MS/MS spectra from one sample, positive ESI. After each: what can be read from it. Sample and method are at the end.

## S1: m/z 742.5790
m/z 129.9899 <12%>(C4H2O5+•) 158.9604 <13%> 226.9527 <14%> 262.2524 <100%>(C18H32N+) 263.2531 <15%> 319.1804 <13%> 389.2325 <12%>(C23H33O5+) 485.2895 <24%> 488.2954 <28%>(C25H44O9+•) 544.5101 <17%>(C36H66NO2+).
What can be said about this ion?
Likely the lipid HexCer 36:2;O3 (C42H79NO9, [M+H]+). Estimated probability 0.75. RT 520 s.

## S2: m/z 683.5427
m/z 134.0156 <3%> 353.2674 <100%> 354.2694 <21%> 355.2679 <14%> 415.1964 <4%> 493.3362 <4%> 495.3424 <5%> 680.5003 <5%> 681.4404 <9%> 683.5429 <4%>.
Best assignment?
Composition C38H76NaO8+; not identified further. This scan alone may not settle the call. Estimated probability 0.91. RT 409 s.

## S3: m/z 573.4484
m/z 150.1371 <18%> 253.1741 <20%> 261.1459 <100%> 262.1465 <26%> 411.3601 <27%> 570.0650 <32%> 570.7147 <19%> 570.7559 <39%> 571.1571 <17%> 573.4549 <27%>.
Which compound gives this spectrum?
Best ion formula, uncertain: C36H61O5+. This scan alone may not settle the call. Much of the strong signal is not assigned to this ion. RT 537 s.

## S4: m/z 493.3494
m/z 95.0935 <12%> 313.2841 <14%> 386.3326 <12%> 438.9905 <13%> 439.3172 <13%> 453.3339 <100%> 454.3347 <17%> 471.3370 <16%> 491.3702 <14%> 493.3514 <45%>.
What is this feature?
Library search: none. Formula: undetermined. Losses from the precursor: 3 H2O to 439.3172, C6H12O6 to 313.2841. RT 450 s.

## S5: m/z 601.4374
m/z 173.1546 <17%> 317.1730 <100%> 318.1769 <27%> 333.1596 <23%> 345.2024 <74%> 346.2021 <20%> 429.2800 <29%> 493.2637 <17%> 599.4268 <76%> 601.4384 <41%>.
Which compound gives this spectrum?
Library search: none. Formula: undetermined. Fragments with one fitting formula: 173.1546 C10H21O2+. RT 491 s.

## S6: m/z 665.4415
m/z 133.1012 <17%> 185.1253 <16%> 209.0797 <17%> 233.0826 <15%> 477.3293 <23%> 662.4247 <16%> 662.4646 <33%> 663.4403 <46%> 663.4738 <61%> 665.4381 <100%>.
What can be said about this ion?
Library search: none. Formula: undetermined. Fragments with one fitting formula: 133.1012 C10H13+. RT 431 s.

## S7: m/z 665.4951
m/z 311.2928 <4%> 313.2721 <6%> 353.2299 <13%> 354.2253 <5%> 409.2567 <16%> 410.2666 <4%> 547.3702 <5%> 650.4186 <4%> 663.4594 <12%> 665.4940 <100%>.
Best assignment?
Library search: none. Formula: undetermined. RT 453 s.

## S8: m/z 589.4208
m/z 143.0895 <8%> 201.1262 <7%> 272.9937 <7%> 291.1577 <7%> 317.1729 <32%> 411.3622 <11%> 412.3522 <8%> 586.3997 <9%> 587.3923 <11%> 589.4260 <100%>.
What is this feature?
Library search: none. Formula: undetermined. RT 413 s.

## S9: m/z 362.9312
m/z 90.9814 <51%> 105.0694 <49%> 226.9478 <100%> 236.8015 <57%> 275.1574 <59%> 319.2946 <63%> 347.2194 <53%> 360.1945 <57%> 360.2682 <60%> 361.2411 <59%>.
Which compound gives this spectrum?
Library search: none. Formula: undetermined. Fragments with one fitting formula: 105.0694 C8H9+. RT 561 s.

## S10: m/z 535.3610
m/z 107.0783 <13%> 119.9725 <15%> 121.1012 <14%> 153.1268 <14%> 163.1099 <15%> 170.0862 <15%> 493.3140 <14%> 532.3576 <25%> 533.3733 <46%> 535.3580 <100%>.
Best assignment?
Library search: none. Formula: undetermined. Losses from the precursor: C3H6 to 493.3140. Fragments with one fitting formula: 121.1012 C9H13+. RT 434 s.

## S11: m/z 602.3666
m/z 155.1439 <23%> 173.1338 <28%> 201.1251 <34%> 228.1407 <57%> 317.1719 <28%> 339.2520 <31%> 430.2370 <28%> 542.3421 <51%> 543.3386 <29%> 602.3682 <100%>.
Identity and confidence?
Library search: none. Formula: undetermined. Fragments with one fitting formula: 155.1439 C10H19O+. RT 430 s.

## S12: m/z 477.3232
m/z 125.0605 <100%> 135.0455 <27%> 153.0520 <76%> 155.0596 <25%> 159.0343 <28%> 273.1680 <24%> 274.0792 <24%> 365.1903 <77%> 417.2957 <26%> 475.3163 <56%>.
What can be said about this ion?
Best ion formula, uncertain: C28H45O6+. This scan alone may not settle the call. RT 465 s.

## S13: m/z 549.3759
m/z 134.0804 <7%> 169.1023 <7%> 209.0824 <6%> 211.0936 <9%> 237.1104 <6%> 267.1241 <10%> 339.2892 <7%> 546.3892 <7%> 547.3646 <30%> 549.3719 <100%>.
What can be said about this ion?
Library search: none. Formula: undetermined. Fragments with one fitting formula: 134.0804 C5H12NO3+. RT 441 s.

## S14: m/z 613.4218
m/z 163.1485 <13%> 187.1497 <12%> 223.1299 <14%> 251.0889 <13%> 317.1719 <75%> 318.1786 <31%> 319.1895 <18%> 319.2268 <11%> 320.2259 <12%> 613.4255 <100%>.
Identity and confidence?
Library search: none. Formula: undetermined. Fragments with one fitting formula: 163.1485 C12H19+. RT 433 s.

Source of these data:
Source given for the study: Homo sapiens
MS platform: maXis
Study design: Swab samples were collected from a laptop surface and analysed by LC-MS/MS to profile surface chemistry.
Preparation in this study: Swabs of laptop surface extracted and analysed by LC-MS/MS on a Bruker maXis instrument.
Run details: material: laptop surface swab; setting: laptop surface
Study: laptop v3
